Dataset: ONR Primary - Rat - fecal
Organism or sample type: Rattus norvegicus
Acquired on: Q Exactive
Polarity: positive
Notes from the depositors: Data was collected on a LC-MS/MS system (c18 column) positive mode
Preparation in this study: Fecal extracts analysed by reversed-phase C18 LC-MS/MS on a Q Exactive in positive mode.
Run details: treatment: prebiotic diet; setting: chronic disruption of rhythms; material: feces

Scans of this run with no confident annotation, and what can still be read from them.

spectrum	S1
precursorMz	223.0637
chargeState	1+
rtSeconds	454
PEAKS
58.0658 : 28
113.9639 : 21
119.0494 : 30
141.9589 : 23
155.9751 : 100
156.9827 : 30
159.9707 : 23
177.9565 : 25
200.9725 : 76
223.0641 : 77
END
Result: Likely inorganic or metal-containing ion. Estimated probability 0.80.

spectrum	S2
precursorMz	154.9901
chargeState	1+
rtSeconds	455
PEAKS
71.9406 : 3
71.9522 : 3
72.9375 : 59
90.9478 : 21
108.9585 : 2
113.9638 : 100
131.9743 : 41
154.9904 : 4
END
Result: Likely inorganic or metal-containing ion. Estimated probability 0.80.

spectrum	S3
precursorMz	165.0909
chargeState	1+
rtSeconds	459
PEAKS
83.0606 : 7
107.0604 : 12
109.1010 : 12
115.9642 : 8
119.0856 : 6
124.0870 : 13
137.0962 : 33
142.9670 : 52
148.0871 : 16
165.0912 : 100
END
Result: C10H13O2+; most likely C10H12O2 as [M+H]+. No structure assigned.

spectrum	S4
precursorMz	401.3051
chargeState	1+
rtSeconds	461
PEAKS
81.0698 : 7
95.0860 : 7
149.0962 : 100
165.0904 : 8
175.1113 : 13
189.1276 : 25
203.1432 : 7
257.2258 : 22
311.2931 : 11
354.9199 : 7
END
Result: C26H41O3+; most likely C26H40O3 as [M+H]+. No structure assigned. Estimated probability 0.71.
Peak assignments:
m/z 81.0698 C6H9+
m/z 95.0860 C7H11+
m/z 149.0962 C10H13O+
m/z 165.0904 C10H13O2+
m/z 175.1113 C12H15O+
m/z 189.1276 C13H17O+
m/z 203.1432 C14H19O+ (loss of C12H22O2)
m/z 257.2258 C19H29+ (loss of C7H12O3)

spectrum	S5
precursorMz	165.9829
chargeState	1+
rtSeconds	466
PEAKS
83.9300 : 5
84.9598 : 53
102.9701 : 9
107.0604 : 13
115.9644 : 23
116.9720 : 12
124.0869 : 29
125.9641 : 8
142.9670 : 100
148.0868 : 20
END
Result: Likely inorganic or metal-containing ion. Estimated probability 0.80.

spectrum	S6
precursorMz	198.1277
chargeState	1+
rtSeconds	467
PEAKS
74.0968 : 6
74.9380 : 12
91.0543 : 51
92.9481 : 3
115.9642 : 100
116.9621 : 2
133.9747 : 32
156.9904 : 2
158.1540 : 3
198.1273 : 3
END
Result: Composition C14H16N+; not identified further. Some main peaks are unassigned, so the spectrum may be mixed.

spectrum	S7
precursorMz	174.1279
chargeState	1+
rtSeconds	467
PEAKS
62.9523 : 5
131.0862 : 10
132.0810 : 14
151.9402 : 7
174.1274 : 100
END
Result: C12H16N+; most likely C12H15N as [M+H]+. No structure assigned. Estimated probability 0.88.
Peak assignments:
m/z 131.0862 C10H11+ (loss of C2H5N)
m/z 132.0810 C9H10N+ (loss of C3H6)
m/z 174.1274 precursor
Ranked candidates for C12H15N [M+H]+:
MPTP, CN1CC=C(c2ccccc2)CC1: 33%
7-methyl-2-prop-2-enyl-2,3-dihydro-1H-indole, C=CCC1Cc2cccc(C)c2N1: 3%
not listed: 64%

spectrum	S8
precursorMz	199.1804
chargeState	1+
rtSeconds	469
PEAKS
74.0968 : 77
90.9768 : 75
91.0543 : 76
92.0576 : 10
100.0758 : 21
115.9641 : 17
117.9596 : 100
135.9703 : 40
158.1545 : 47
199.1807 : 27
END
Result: Tentative composition C11H23N2O+.
